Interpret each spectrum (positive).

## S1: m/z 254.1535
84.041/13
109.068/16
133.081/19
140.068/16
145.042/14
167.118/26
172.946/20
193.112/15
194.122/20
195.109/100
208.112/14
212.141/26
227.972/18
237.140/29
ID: Precursor loses C2H2O to 212.141, C2H6O to 208.112. Formula: undetermined. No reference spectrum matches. Observed at 33 s.

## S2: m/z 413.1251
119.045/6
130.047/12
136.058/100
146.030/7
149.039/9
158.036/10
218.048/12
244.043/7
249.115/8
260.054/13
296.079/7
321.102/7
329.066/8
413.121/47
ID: Likely formula C15H20N6O6S ([M+H]+, ion C15H21N6O6S+). Likely class: 5'-deoxyribonucleosides. This scan alone may not settle the call. Estimated probability 0.90. Observed at 50 s.
Structure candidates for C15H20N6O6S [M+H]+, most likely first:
  CC(=O)NC(CSCC1OC(n2cnc3c(N)ncnc32)C(O)C1O)C(=O)O (in silico): 0.19
  something else: 0.81

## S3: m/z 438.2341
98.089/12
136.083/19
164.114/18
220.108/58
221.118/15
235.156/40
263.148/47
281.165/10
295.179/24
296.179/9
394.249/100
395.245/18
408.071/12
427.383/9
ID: Precursor loses C8H13NO5 to 235.156. Likely formula C20H31N5O6 ([M+H]+, ion C20H32N5O6+). Likely class: Carboxylic acids and derivatives. This scan alone may not settle the call. Estimated probability 0.81. Observed at 149 s.

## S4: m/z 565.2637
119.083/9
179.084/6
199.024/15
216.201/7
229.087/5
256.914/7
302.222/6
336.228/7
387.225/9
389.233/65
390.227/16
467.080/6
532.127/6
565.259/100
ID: Precursor loses C6H8O6 to 389.233. Ion formula probably C27H42NaO11+. This scan alone may not settle the call. Estimated probability 0.85. Observed at 175 s.

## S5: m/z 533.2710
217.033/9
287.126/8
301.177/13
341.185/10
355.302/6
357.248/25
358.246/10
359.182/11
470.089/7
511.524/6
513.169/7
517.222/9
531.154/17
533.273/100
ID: Ion formula probably C27H42NaO9+. This scan alone may not settle the call. Observed at 200 s.

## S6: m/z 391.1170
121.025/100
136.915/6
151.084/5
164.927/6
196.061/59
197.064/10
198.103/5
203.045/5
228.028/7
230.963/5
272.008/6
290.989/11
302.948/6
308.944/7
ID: Ion formula probably C18H19N2O8+. This ion alone may not settle the call. Estimated probability 0.56. Observed at 61 s.

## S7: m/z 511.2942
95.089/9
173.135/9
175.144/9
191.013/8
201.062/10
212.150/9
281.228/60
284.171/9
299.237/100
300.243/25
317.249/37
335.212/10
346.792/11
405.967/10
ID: Ion formula probably C27H43O9+. This scan alone may not settle the call. Estimated probability 0.78. Observed at 200 s.
Structure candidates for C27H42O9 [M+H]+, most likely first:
  17alpha-hydroxypregnanolone glucuronide, CC(=O)C1(O)CCC2C3CCC4CC(OC5OC(C(=O)O)C(O)C(O)C5O)CCC4(C)C3CCC21C: 0.10
  something else: 0.90

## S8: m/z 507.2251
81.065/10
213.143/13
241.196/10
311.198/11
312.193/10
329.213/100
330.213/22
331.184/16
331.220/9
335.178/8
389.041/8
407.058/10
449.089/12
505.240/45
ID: Ion formula probably C26H35O10+. This scan alone may not settle the call. Estimated probability 0.60. Observed at 210 s.

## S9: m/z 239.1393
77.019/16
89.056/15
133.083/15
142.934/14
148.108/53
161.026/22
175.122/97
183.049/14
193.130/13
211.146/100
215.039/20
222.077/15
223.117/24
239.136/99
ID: Precursor loses CH2O2 + H2O to 175.122. Ion formula probably C12H19N2O3+. This spectrum alone may not be enough to confirm it. Observed at 32 s.

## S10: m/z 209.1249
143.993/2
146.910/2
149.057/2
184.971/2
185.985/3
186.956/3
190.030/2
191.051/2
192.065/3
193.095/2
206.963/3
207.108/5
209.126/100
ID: Ion formula probably C9H18N2NaO2+. This ion alone may not settle the call. Observed at 78 s.

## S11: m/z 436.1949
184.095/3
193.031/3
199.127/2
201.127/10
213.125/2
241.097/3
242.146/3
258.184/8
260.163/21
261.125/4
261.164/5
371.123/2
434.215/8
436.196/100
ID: Precursor loses C6H8O6 to 260.163. Formula: undetermined. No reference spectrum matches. Observed at 138 s.

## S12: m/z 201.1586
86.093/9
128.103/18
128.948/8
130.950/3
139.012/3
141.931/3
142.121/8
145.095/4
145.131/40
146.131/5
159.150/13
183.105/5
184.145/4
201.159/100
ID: Ion formula probably C10H21N2O2+. This scan alone may not settle the call. Observed at 124 s.

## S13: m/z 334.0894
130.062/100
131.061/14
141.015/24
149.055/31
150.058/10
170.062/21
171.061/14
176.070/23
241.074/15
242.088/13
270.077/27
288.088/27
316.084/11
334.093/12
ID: Ion formula probably C16H16NO7+. This scan alone may not settle the call. Estimated probability 0.81. Observed at 148 s.

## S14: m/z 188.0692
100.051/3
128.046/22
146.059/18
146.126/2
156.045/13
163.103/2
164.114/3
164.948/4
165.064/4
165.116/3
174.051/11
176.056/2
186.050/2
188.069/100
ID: Precursor loses C2H2O to 146.059. Ion formula C11H10NO2+; adduct and structure open. This scan alone may not settle the call. Observed at 188 s.

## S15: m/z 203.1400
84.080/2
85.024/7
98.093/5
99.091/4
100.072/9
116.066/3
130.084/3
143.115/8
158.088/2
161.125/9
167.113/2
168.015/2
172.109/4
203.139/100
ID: Ion formula C9H19N2O3+; adduct and structure open. This scan alone may not settle the call. Observed at 17 s.

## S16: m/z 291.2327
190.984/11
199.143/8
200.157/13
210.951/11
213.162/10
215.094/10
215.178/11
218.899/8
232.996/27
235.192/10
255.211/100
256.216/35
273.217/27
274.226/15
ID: Precursor loses 2 H2O to 255.211. Likely formula C19H30O2 ([M+H]+, ion C19H31O2+). Estimated probability 0.76. Observed at 207 s.

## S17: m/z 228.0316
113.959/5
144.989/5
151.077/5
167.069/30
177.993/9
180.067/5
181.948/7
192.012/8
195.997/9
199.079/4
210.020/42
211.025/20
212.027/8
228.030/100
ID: Precursor loses H2O to 210.020. Ion formula probably C9H10NO4S+. May be an in-source fragment. Observed at 154 s.

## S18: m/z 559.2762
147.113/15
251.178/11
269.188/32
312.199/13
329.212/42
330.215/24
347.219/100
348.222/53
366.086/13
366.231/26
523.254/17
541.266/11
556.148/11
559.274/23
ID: Precursor loses H2O to 541.266, 2 H2O to 523.254. Ion formula probably C27H43O12+. Estimated probability 0.57. Observed at 157 s.

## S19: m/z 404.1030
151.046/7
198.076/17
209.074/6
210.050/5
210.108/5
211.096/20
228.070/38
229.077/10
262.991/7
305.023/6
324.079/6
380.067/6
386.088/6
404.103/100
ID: Precursor loses H2O to 386.088, C6H8O6 to 228.070. Formula: undetermined. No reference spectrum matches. Observed at 137 s.

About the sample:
Source: Homo sapiens
MS platform: maXis
Clinical group: healthy
Material: urine
Data set: DrugMetabolism
Repository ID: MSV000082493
